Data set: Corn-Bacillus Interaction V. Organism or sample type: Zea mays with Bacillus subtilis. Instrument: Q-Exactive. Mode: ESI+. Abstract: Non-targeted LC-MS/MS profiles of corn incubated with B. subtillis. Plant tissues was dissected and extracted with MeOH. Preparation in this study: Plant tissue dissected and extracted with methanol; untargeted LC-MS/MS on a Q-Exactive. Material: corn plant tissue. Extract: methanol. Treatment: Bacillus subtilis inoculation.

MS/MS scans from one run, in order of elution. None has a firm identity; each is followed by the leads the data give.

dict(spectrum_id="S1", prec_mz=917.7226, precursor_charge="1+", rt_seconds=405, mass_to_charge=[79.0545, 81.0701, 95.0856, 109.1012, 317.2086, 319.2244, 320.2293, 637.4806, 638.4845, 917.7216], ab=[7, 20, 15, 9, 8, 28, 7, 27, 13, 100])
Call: Ion formula probably C57H98NaO7+.

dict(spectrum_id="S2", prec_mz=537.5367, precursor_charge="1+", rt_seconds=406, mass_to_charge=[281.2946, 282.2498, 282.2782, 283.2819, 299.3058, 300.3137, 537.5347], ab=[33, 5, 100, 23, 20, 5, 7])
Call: Main product ions: 299.3058 C18H39N2O+, 282.2782 C18H36NO+, 281.2946 C18H37N2+. [M+H]+ of C34H68N2O2; a weak lead is N-[2-(hexadecanoylamino)ethyl]hexadecanamide, CCCCCCCCCCCCCCCC(=O)NCCNC(=O)CCCCCCCCCCCCCCC or something close to it. Class: Fatty Acyls. (p = 0.68).
Possible structures for C34H68N2O2 [M+H]+ (probability): N-[2-(hexadecanoylamino)ethyl]hexadecanamide, CCCCCCCCCCCCCCCC(=O)NCCNC(=O)CCCCCCCCCCCCCCC: 68%; other: 32%

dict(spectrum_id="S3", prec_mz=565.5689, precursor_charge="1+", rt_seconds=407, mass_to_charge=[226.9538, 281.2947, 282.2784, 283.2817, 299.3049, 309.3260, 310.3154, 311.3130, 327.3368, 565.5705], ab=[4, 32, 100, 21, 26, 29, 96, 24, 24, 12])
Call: Fragment formulas: 327.3368 C20H43N2O+, 309.3260 C20H41N2+, 299.3049 C18H39N2O+, 282.2784 C18H36NO+, 281.2947 C18H37N2+. [M+H]+ of C36H72N2O2; probably N-[2-(hexadecanoylamino)ethyl]octadecanamide, CCCCCCCCCCCCCCCCCC(=O)NCCNC(=O)CCCCCCCCCCCCCCC or a near isomer. Class: Fatty Acyls. (p = 0.73).
Possible structures for C36H72N2O2 [M+H]+ (probability): N-[2-(hexadecanoylamino)ethyl]octadecanamide, CCCCCCCCCCCCCCCCCC(=O)NCCNC(=O)CCCCCCCCCCCCCCC: 73%; other: 27%

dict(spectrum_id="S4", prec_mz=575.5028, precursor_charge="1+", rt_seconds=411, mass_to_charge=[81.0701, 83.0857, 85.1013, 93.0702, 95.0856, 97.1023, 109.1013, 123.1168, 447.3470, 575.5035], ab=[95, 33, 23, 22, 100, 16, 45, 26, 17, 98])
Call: Small ions: 123.1168 C9H15+, 109.1013 C8H13+, 95.0856 C7H11+, 83.0857 C6H11+, 81.0701 C6H9+. No formula scored well. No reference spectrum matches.

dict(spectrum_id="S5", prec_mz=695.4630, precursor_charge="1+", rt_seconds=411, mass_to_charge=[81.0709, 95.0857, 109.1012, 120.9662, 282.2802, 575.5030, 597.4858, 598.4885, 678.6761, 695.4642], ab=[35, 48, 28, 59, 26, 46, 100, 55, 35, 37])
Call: Losses from the precursor: H3PO4 to 597.4858. Peaks explained: 597.4858 C37H66NaO4+, 575.5030 C35H68NaO4+, 95.0857 C7H11+, 81.0709 C6H9+. Likely formula C37H69O8P ([M+Na]+, ion C37H69NaO8P+). (p = 0.86)

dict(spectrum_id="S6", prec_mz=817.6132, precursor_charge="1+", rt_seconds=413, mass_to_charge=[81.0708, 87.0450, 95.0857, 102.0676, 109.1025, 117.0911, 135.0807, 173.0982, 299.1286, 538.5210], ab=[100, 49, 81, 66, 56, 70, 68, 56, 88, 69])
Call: Small ions: 135.0807 C9H11O+, 95.0857 C7H11+, 87.0450 C4H7O2+, 81.0708 C6H9+. No formula scored well. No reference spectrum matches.

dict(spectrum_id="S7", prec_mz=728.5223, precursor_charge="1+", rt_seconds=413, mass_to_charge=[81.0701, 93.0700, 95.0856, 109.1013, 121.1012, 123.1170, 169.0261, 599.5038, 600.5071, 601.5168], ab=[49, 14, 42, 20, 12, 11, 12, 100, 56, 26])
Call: [M+NH4]+ of C40H71O8P; probably CCCCCC=CCC=CCCCCCCCC(=O)OCC(COP(=O)(O)OC)OC(=O)CCCCCCCC=CCC=CCCCCC or a near isomer. (p = 0.72).
Possible structures for C40H71O8P [M+NH4]+ (probability): CCCCCC=CCC=CCCCCCCCC(=O)OCC(COP(=O)(O)OC)OC(=O)CCCCCCCC=CCC=CCCCCC: 72%; CCC=CCC=CCC=CCCCCCCCCCC(=O)OC(COC(=O)CCCCCCCC=CCCCCCC)COP(=O)(O)OC: 3%; other: 25%

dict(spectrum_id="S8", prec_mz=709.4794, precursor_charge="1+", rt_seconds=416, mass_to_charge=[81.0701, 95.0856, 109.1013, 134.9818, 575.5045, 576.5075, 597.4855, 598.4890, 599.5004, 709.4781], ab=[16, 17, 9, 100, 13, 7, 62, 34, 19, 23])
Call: Fragments: 599.5004 C37H68NaO4+, 134.9818 CH5NaO4P+, 95.0856 C7H11+, 81.0701 C6H9+. [M+Na]+ of C38H71O8P; a weak lead is CCCCCC=CCC=CCCCCCCCCCC(=O)OC(COC(=O)CCCCCCCCCCCCC)COP(=O)(O)OC or something close to it. Class: Glycerophospholipids. (p = 0.52).
Possible structures for C38H71O8P [M+Na]+ (probability): CCCCCC=CCC=CCCCCCCCC(=O)OC(COC(=O)CCCCCCCCCCCCCCC)COP(=O)(O)OC: 21%; CCCC=CCC=CCCCCCCCC(=O)OC(COC(=O)CCCCCCCCCCCCCCCCC)COP(=O)(O)OC: 4%; CCCCCC=CCC=CCCCCCCCCCC(=O)OC(COC(=O)CCCCCCCCCCCCC)COP(=O)(O)OC: 3%; CCCCCCC=CCC=CCCCCCCCC(=O)OC(COC(=O)CCCCCCCCCCCCCC)COP(=O)(O)OC: 3%; other: 69%

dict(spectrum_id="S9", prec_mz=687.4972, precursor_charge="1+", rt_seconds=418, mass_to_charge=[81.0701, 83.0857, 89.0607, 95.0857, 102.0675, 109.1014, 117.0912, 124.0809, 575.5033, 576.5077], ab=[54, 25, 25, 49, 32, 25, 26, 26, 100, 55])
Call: Fragment formulas: 575.5033 C37H67O4+, 81.0701 C6H9+. Likely formula C38H71O8P ([M+H]+, ion C38H72O8P+). (p = 0.84).
Possible structures for C38H71O8P [M+H]+ (probability): CCCCCC=CCC=CCCCCCCCC(=O)OC(COC(=O)CCCCCCCCCCCCCCC)COP(=O)(O)OC: 21%; CCCCCCCC=CCCCCCCCC(=O)OCC(COP(=O)(O)OC)OC(=O)CCCCCCCC=CCCCCCCC: 5%; other: 74%

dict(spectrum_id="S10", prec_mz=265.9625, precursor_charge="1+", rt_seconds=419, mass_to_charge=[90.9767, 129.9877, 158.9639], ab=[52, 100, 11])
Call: Reads as inorganic or metal-containing ion. (p = 0.80)
